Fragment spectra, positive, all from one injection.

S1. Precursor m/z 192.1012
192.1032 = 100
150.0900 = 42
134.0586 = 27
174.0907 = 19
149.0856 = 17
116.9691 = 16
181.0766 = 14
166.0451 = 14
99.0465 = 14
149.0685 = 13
Composition C11H14NO2+; not identified further. RT = 2.4 min

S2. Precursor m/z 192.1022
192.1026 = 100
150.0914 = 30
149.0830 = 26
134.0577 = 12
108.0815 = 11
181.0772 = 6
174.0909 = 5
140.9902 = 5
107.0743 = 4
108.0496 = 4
Composition C11H14NO2+; not identified further. This scan alone may not settle the call. RT = 2.4 min.
Peaks:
- 108.0815: C7H10N+ (C4H4O2 lost)
- 150.0914: C9H12NO+ (C2H2O lost)
- 174.0909: C11H12NO+ (H2O lost)
- 192.1026: C11H14NO2+ precursor

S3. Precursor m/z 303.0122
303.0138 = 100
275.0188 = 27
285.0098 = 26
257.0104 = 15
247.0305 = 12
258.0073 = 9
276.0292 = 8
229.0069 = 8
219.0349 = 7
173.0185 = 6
Tentative composition C14H7O8+. RT = 3.1 min

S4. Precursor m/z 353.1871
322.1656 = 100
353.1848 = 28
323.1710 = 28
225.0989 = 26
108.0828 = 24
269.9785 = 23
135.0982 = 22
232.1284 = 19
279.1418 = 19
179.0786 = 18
Ion C21H25N2O3+, likely [M+H]+ of C21H24N2O3; structure open. Some main peaks are unassigned, so the spectrum may be mixed. RT = 3.1 min

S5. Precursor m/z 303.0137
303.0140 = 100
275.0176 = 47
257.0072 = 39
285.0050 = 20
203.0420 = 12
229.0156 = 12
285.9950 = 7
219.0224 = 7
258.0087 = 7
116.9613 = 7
Tentatively Ellagic acid, O=c1oc2c(O)c(O)cc3c(=O)oc4c(O)c(O)cc1c4c23 (C14H6O8, [M+H]+). RT = 3.1 min

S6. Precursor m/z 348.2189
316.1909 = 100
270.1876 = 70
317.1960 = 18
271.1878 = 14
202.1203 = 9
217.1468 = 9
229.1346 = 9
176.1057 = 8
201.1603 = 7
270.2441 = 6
Ion C20H30NO4+, likely [M+H]+ of C20H29NO4; structure open. This scan alone may not settle the call. RT = 3.5 min.
Peaks:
- 176.1057: C11H14NO+
- 271.1878: C15H27O4+ (C5H3N lost)
- 316.1909: C19H26NO3+ (CH4O lost)

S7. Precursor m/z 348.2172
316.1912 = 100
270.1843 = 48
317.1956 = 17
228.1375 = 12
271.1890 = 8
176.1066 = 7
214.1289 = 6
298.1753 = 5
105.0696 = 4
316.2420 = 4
Ion C20H30NO4+, likely [M+H]+ of C20H29NO4; structure open. RT = 3.5 min.
Peaks:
- 105.0696: C8H9+
- 176.1066: C11H14NO+
- 228.1375: C15H18NO+
- 270.1843: C18H24NO+ (C2H6O3 lost)
- 316.1912: C19H26NO3+ (CH4O lost)

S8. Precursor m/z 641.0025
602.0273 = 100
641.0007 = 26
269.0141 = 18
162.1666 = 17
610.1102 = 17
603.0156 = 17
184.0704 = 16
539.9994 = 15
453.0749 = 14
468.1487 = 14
No confident formula. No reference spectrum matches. RT = 3.7 min

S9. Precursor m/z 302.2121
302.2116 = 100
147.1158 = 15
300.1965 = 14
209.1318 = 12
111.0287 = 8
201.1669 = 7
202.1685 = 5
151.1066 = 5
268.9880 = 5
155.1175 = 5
Candidate ion formulas, none certain: C19H28NO2+ 0.17. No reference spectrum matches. RT = 3.7 min

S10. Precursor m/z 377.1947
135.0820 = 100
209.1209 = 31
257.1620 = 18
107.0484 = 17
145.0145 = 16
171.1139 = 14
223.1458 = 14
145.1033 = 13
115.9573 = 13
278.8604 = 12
Composition C21H29O6+; not identified further. Some main peaks are unassigned, so the spectrum may be mixed. RT = 4.0 min

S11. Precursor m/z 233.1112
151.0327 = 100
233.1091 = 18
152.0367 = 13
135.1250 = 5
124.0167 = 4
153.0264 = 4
Likely N-Cyclohexyl-1,3-benzothiazol-2-amine, c1ccc2sc(NC3CCCCC3)nc2c1 (C13H16N2S, [M+H]+). Class: Benzothiazoles. RT = 4.2 min.
Peaks:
- 151.0327: C7H7N2S+ (C6H10 lost)
- 233.1091: C13H17N2S+ precursor
Possible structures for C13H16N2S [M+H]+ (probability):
- N-Cyclohexyl-1,3-benzothiazol-2-amine, c1ccc2sc(NC3CCCCC3)nc2c1: 0.74
- not listed: 0.26

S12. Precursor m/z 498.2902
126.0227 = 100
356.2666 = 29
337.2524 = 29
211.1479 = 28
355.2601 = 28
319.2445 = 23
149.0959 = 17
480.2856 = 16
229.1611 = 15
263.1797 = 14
Tentative composition C26H44NO6S+. Class: Steroids and steroid derivatives. RT = 4.2 min.
Peaks:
- 126.0227: C2H8NO3S+
- 149.0959: C10H13O+
- 211.1479: C16H19+
- 229.1611: C13H25OS+
- 263.1797: C20H23+
- 355.2601: C24H35O2+

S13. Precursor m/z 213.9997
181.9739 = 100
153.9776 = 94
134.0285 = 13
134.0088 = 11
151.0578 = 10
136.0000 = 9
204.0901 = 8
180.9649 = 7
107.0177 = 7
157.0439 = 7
Reads as inorganic or metal-containing ion. RT = 4.3 min

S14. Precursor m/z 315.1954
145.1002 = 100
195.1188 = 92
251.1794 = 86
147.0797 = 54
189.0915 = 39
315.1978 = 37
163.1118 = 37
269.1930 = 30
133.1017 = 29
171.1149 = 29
Composition C20H27O3+; not identified further. RT = 4.4 min

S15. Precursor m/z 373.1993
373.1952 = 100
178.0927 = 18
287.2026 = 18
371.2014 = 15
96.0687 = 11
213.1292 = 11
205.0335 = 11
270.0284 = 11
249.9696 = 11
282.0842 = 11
Composition C20H30NaO5+; not identified further. This ion alone may not settle the call. RT = 4.4 min

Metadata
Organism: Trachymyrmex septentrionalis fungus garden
MS platform: maXis
This injection: method: C18 UHPLC, maXis Q-TOF ESI; material: fungus garden; extract: DCM:MeOH 2:1
Title: 20180213 NSF FGA metadata MassIVE
Keywords: Fungus-growing Ants, Trachymyrmex septentrionalis
Repository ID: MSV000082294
